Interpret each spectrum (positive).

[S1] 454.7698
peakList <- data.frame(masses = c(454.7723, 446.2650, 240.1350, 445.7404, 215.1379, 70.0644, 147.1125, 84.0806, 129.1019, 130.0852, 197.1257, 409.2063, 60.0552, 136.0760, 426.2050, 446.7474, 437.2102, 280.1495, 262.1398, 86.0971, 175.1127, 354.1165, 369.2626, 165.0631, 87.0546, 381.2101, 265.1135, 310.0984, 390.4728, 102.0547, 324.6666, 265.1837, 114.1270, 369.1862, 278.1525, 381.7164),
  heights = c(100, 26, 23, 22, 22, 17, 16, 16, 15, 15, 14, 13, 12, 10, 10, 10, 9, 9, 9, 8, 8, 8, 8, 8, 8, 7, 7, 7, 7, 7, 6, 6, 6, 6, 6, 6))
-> By mass alone: 147.1125 C6H15N2O2+, 129.1019 C6H13N2O+, 102.0547 C4H8NO2+, 84.0806 C5H10N+. Often a marker: 84.0806 (lysine or pipecolate immonium); isomers are possible.

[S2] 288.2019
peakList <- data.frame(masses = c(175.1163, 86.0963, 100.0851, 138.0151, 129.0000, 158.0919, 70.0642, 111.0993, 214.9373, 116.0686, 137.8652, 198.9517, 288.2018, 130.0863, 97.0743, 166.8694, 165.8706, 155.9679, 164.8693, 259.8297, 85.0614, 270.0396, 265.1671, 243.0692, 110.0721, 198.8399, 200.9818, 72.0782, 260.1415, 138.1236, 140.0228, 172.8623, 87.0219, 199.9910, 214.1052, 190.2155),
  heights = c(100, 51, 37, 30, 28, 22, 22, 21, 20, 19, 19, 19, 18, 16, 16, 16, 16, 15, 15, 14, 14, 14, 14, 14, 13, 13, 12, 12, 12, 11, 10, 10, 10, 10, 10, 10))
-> By mass alone: 158.0919 C6H12N3O2+, 86.0963 C5H12N+. Often a marker: 86.0963 (leucine or isoleucine immonium); isomers are possible.

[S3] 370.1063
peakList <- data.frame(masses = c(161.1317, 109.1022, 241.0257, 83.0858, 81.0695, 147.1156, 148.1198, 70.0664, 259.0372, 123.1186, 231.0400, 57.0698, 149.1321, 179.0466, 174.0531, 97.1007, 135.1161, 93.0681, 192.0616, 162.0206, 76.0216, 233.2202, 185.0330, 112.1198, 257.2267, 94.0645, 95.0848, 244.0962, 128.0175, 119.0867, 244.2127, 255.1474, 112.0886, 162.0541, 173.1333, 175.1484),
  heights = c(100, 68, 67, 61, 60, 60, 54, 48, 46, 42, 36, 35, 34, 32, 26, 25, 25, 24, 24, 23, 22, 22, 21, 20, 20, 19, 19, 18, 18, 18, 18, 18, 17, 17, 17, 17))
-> By mass alone: 149.1321 C11H17+, 97.1007 C7H13+, 83.0858 C6H11+, 81.0695 C6H9+, 57.0698 C4H9+.

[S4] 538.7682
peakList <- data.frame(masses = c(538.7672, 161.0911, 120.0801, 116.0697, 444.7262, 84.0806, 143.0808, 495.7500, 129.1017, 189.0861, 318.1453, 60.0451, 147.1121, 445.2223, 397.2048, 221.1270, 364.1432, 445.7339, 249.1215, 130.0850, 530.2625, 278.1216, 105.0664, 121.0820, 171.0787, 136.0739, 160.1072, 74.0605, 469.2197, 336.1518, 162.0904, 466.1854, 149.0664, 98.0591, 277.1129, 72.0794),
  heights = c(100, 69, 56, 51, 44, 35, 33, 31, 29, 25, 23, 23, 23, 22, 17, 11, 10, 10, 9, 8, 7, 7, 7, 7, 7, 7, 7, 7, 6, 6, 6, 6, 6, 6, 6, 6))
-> By mass alone: 129.1017 C6H13N2O+, 84.0806 C5H10N+. Often a marker: 84.0806 (lysine or pipecolate immonium); isomers are possible.

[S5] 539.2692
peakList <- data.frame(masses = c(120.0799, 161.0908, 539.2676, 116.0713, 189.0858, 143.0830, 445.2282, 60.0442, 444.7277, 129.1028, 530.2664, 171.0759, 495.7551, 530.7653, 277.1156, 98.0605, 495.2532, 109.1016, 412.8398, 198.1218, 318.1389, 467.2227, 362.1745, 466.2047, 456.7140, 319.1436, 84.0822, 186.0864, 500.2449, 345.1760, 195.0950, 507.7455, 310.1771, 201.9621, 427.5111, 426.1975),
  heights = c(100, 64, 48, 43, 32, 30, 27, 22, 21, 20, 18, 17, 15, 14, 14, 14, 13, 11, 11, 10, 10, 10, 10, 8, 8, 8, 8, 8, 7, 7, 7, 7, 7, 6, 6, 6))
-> By mass alone: 171.0759 C7H11N2O3+, 60.0442 C2H6NO+.

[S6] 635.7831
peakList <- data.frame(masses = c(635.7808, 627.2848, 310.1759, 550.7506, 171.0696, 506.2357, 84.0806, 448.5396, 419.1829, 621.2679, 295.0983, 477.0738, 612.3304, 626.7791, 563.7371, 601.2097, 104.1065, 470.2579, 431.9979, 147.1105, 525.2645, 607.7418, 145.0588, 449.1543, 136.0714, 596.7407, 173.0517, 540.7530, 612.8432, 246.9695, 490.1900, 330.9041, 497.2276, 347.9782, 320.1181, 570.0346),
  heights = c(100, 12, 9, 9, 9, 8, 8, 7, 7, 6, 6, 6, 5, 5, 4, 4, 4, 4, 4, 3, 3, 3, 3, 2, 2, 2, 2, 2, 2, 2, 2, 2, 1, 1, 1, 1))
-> By mass alone: 104.1065 C5H14NO+, 84.0806 C5H10N+. Often a marker: 104.1065 (choline), 84.0806 (lysine or pipecolate immonium); isomers are possible.

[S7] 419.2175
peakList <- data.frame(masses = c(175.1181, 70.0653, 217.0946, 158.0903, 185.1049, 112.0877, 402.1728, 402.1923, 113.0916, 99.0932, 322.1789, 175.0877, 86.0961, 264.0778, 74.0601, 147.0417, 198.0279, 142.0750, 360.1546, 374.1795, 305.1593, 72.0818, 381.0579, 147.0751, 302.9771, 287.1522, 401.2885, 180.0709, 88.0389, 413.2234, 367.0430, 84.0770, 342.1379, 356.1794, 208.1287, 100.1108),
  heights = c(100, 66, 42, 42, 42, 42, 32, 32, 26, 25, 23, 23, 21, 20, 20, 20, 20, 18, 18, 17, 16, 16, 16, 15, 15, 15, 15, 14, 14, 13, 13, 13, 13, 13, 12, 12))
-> By mass alone: 88.0389 C3H6NO2+, 86.0961 C5H12N+, 74.0601 C3H8NO+, 70.0653 C4H8N+. Often a marker: 86.0961 (leucine or isoleucine immonium), 70.0653 (proline immonium); isomers are possible.

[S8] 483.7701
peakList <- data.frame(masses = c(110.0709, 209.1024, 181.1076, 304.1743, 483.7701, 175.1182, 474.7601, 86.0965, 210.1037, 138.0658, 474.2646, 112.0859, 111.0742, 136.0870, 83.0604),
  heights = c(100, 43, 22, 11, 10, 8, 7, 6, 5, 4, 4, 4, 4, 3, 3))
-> By mass alone: 110.0709 C5H8N3+, 86.0965 C5H12N+. Often a marker: 110.0709 (histidine immonium); isomers are possible.

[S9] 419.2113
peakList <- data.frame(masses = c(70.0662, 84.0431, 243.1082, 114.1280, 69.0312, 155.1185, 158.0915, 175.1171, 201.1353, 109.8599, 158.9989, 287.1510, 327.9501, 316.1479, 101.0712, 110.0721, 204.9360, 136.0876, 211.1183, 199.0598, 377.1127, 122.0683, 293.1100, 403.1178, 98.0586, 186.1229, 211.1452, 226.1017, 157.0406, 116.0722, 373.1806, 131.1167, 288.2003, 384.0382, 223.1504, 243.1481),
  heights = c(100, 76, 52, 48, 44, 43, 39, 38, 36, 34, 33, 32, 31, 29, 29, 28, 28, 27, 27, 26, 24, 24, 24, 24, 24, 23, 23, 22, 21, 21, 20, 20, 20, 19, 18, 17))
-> By mass alone: 114.1280 C7H16N+, 101.0712 C4H9N2O+.

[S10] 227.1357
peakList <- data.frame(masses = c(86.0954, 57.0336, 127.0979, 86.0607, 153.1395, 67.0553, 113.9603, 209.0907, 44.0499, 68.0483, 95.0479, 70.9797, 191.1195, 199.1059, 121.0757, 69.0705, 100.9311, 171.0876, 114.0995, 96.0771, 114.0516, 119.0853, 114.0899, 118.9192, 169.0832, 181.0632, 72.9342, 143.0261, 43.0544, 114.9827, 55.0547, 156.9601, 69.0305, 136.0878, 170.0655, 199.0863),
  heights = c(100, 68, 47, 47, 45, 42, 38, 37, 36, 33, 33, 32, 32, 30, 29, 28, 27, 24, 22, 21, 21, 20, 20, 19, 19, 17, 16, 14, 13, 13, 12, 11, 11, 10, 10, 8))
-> By mass alone: 171.0876 C6H11N4O2+, 57.0336 C3H5O+, 44.0499 C2H6N+, 43.0544 C3H7+.

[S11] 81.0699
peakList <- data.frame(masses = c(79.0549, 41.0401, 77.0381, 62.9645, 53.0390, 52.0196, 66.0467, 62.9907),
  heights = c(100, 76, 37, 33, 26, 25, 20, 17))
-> Possibly a dimer of the ion at 41.0401. Precursor loses C2H4 to 53.0390.

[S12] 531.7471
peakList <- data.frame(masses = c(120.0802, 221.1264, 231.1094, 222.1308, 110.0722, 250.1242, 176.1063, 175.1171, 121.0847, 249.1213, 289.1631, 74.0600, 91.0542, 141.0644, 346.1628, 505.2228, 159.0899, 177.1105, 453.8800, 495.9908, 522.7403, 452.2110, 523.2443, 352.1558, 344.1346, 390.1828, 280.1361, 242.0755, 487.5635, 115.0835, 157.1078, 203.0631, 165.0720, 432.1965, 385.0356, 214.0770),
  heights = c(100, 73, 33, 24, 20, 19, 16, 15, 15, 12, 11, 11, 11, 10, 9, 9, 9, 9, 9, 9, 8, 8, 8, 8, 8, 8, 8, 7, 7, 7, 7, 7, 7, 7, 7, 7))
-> By mass alone: 157.1078 C6H13N4O+, 120.0802 C8H10N+, 91.0542 C7H7+, 74.0600 C3H8NO+. Often a marker: 120.0802 (phenylalanine immonium); isomers are possible.

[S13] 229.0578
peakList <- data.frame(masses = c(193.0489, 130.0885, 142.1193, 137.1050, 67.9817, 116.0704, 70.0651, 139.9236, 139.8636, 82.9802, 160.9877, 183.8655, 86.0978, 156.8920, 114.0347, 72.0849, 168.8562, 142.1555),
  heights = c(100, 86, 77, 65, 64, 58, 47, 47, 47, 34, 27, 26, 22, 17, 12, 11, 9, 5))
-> By mass alone: 116.0704 C5H10NO2+, 70.0651 C4H8N+. Often a marker: 70.0651 (proline immonium); isomers are possible.

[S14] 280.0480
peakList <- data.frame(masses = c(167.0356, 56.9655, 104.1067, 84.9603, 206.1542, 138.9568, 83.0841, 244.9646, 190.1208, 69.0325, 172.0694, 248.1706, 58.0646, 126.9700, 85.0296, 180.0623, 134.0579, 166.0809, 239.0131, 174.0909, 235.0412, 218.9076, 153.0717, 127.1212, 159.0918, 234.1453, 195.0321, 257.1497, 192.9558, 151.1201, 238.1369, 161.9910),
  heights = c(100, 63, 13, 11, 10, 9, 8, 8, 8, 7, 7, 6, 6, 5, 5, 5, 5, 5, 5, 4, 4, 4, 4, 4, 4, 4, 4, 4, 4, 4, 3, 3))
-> By mass alone: 58.0646 C3H8N+.

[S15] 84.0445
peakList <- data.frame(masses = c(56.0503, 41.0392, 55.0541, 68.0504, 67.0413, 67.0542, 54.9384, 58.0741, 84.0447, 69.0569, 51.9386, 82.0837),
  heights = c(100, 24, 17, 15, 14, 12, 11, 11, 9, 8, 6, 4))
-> Tentative composition C4H6NO+. The call may need more than this one scan. Estimated probability 0.83.

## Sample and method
Organism or sample type: Homo sapiens
MS platform: 6545 Q-TOF LC/MS
Data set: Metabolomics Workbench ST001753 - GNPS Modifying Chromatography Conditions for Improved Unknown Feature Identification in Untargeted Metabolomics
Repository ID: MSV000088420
